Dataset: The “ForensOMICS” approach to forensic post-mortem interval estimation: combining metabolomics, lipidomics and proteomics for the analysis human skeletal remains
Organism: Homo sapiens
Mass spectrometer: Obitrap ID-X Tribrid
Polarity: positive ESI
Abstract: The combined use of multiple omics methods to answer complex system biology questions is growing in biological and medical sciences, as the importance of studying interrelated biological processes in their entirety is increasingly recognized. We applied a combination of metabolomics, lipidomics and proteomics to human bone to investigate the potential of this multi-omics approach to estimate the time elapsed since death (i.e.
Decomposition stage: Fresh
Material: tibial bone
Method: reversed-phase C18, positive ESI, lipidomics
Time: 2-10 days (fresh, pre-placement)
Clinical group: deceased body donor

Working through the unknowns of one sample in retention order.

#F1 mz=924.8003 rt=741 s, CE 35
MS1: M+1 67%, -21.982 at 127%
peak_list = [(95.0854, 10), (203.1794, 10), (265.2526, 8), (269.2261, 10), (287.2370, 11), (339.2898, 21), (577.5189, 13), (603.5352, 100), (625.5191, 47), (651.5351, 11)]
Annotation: Tentative composition C59H106NO6+.
Fragment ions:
- m/z 651.5351 C43H71O4+
- m/z 625.5191 C41H69O4+
- m/z 603.5352 C39H71O4+
- m/z 577.5189 C37H69O4+
- m/z 339.2898 C21H39O3+
- m/z 287.2370 C20H31O+
- m/z 269.2261 C20H29+
- m/z 265.2526 C18H33O+
- m/z 203.1794 C15H23+
- m/z 95.0854 C7H11+

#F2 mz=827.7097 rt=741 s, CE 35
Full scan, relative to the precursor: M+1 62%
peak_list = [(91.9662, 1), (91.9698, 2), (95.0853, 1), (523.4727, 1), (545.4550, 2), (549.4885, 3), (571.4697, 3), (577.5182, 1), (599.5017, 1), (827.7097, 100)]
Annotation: Likely formula C51H96O6 ([M+Na]+, ion C51H96NaO6+). Likely class: Glycerolipids. Confidence 0.85.
Fragment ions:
- m/z 827.7097 C51H96NaO6+ (precursor)
- m/z 599.5017 C37H68NaO4+
- m/z 571.4697 C35H64NaO4+
- m/z 549.4885 C35H65O4+
- m/z 523.4727 C33H63O4+
- m/z 95.0853 C7H11+

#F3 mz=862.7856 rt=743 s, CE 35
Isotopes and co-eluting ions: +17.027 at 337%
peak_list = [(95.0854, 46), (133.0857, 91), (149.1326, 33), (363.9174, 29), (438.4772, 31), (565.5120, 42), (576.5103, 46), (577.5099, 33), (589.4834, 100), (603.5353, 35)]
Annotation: Tentative composition C54H104NO6+. Confidence 0.87.
Fragment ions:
- m/z 603.5353 C39H71O4+
- m/z 576.5103 C37H68O4+•
- m/z 149.1326 C11H17+
- m/z 95.0854 C7H11+

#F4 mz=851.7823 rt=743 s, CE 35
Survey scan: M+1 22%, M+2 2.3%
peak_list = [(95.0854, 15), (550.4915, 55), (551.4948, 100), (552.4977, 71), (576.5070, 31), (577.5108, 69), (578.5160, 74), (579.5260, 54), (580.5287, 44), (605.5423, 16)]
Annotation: Ion formula C52H103N2O6+; adduct and structure open. This ion alone may not settle the call.

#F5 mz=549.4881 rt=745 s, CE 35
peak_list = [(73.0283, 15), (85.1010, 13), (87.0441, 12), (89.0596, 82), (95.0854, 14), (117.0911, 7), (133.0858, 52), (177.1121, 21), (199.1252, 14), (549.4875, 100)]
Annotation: Small ions: 117.0911 C6H13O2+, 95.0854 C7H11+, 89.0596 C4H9O2+, 87.0441 C4H7O2+, 85.1010 C6H13+, 73.0283 C3H5O2+. The spectrum may be mixed.

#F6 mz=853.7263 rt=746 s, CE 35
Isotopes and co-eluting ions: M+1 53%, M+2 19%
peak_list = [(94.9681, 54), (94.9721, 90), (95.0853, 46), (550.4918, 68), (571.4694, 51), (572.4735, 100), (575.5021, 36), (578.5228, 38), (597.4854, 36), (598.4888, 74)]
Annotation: Ion formula C53H98NaO6+; adduct and structure open. This ion alone may not settle the call. Confidence 0.98.
Fragment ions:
- m/z 597.4854 C37H66NaO4+
- m/z 95.0853 C7H11+

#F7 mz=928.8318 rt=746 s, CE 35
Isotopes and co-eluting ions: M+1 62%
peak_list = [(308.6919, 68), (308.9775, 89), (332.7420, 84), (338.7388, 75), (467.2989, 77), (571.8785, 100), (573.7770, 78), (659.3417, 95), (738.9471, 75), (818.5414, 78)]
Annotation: Tentative composition C59H110NO6+. Much of the strong signal is not assigned to this ion.

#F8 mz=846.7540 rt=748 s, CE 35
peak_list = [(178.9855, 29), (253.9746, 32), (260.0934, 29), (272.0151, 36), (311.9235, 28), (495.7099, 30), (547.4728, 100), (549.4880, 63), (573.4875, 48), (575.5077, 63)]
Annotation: Likely formula C53H96O6 ([M+NH4]+, ion C53H100NO6+).

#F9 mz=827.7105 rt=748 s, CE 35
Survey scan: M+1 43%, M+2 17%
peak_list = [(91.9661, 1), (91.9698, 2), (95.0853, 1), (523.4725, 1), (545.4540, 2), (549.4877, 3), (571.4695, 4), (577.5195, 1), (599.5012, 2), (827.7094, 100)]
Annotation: Likely formula C51H96O6 ([M+Na]+, ion C51H96NaO6+). Confidence 0.86.
Fragment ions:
- m/z 827.7094 C51H96NaO6+ (precursor)
- m/z 599.5012 C37H68NaO4+
- m/z 577.5195 C37H69O4+
- m/z 571.4695 C35H64NaO4+
- m/z 549.4877 C35H65O4+
- m/z 523.4725 C33H63O4+
- m/z 95.0853 C7H11+

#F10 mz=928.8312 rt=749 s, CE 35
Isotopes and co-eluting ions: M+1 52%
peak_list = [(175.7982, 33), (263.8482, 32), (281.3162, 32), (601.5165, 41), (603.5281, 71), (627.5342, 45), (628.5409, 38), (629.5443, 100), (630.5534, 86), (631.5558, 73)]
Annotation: Ion formula C59H110NO6+; adduct and structure open.

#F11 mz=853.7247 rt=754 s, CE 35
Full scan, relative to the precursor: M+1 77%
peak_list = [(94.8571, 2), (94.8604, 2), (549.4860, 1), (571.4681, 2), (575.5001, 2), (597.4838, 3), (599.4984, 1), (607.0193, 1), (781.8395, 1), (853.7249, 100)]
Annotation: Tentative composition C53H98NaO6+.

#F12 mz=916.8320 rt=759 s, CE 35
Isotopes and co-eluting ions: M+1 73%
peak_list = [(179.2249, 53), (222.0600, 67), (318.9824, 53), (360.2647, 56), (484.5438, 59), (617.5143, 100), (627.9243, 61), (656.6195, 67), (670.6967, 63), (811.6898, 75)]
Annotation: Tentative composition C58H110NO6+. Much of the strong signal is not assigned to this ion.

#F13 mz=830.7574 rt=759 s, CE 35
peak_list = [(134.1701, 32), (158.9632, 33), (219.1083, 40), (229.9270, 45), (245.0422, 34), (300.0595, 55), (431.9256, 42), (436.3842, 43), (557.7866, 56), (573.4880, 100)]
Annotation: Tentative composition C53H100NO5+. This scan alone may not settle the call. Much of the strong signal is not assigned to this ion.

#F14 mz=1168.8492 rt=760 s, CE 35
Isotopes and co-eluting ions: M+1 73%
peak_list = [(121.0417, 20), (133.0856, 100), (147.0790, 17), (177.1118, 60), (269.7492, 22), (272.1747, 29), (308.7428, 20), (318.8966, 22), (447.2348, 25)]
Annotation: Tentative composition C58H122NO21+. Confidence 0.59.
Fragment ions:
- m/z 447.2348 C25H35O7+
- m/z 177.1118 C8H17O4+
Structure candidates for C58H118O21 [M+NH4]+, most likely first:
- CCCCCCCCCCCCCCCCCCOCCOCCOCCOCCOCCOCCOCCOCCOCCOCCOCCOCCOCCOCCOCCOCCOCCOCCOCCOCCO (0.42)
- other (0.58)

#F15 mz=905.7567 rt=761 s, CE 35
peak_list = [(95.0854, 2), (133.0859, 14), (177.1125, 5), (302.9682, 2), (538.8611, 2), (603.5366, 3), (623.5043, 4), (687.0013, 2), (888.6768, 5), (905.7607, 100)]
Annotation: Tentative composition C59H101O6+. This scan alone may not settle the call. Confidence 0.71. The spectrum may be mixed.
Fragment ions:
- m/z 905.7607 C59H101O6+ (precursor)
- m/z 623.5043 C41H67O4+
- m/z 603.5366 C39H71O4+
- m/z 95.0854 C7H11+

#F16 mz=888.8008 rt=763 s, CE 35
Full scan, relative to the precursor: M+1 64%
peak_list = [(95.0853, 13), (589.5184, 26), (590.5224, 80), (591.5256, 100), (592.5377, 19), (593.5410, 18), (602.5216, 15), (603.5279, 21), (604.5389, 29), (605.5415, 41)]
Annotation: Ion formula C56H106NO6+; adduct and structure open.

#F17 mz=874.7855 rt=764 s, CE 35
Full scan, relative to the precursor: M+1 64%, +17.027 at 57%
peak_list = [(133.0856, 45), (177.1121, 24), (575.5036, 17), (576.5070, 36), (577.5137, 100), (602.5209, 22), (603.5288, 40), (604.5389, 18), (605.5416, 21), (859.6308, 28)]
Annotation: Ion formula C55H104NO6+; adduct and structure open.

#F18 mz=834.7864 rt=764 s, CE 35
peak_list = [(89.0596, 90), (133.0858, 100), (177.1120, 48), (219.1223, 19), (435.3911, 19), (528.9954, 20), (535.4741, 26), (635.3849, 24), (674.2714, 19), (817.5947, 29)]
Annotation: Tentative composition C53H104NO5+. This scan alone may not settle the call.

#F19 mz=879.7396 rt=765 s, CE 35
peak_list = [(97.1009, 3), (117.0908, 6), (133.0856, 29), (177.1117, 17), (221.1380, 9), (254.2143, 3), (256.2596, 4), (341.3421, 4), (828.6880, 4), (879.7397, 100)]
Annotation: Likely formula C55H100O6 ([M+Na]+, ion C55H100NaO6+). This scan alone may not settle the call. Confidence 0.91. The spectrum may be mixed.
Fragment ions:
- m/z 879.7397 C55H100NaO6+ (precursor)
- m/z 341.3421 C22H45O2+
- m/z 117.0908 C6H13O2+
- m/z 97.1009 C7H13+

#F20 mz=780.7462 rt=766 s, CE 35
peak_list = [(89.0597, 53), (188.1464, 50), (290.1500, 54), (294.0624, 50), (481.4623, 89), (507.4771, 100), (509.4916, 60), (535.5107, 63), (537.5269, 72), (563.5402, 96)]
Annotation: Tentative composition C49H98NO5+.

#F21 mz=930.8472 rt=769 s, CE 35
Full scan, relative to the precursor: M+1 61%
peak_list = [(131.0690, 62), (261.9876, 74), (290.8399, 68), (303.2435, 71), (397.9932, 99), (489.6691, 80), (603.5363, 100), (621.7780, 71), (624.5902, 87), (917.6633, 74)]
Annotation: Ion formula C59H112NO6+; adduct and structure open. Much of the strong signal is not assigned to this ion.

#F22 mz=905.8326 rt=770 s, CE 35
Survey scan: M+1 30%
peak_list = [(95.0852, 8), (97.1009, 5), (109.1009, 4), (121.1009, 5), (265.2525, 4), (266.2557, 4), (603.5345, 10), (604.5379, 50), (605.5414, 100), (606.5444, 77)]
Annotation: Ion formula C57H110NO6+; adduct and structure open. What was isolated is the M+1 isotope of that ion.

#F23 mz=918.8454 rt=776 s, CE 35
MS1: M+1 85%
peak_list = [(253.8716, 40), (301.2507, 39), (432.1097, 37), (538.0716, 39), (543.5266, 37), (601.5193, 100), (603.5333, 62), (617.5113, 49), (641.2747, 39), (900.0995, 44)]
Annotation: Tentative composition C58H112NO6+. This scan alone may not settle the call. Much of the strong signal is not assigned to this ion.

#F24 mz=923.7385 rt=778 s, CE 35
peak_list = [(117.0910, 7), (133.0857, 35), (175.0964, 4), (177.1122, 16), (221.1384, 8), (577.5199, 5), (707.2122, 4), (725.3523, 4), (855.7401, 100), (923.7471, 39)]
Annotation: Small ions: 117.0910 C6H13O2+. The spectrum may be mixed.

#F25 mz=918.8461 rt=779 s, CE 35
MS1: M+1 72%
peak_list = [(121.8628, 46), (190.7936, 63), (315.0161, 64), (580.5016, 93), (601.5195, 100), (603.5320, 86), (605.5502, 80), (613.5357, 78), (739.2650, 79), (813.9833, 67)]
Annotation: Tentative composition C58H112NO6+.

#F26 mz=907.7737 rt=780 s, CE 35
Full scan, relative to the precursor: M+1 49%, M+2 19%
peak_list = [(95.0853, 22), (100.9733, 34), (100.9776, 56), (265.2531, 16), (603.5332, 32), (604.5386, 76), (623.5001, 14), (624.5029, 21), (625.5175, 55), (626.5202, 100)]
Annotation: Tentative composition C57H104NaO6+. Likely class: Glycerolipids. Confidence 0.90.
Fragment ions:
- m/z 623.5001 C39H68NaO4+
- m/z 265.2531 C18H33O+
- m/z 95.0853 C7H11+

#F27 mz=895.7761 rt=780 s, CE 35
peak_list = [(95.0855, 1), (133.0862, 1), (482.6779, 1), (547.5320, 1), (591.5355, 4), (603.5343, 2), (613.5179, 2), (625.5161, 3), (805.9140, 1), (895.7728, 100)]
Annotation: Tentative composition C56H104NaO6+.
Fragment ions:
- m/z 895.7728 C56H104NaO6+ (precursor)
- m/z 625.5161 C39H70NaO4+
- m/z 591.5355 C38H71O4+
- m/z 95.0855 C7H11+

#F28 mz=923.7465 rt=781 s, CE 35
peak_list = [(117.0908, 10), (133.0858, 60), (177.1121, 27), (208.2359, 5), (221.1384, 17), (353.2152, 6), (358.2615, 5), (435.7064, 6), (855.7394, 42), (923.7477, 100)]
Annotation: Tentative composition C57H104KO6+. The spectrum may be mixed.
Fragment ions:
- m/z 923.7477 C57H104KO6+ (precursor)
- m/z 855.7394 C55H99O6+ (C2H5K lost)
- m/z 117.0908 C6H13O2+

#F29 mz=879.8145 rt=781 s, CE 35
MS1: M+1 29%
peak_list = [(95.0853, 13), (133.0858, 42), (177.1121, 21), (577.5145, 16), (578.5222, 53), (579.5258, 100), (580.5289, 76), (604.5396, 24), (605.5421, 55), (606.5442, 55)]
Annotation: Small ions: 95.0853 C7H11+.

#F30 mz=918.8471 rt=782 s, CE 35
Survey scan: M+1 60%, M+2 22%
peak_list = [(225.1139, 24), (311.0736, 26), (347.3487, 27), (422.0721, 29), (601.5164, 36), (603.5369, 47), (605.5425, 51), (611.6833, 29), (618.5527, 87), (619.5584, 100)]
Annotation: Ion formula C58H112NO6+; adduct and structure open.
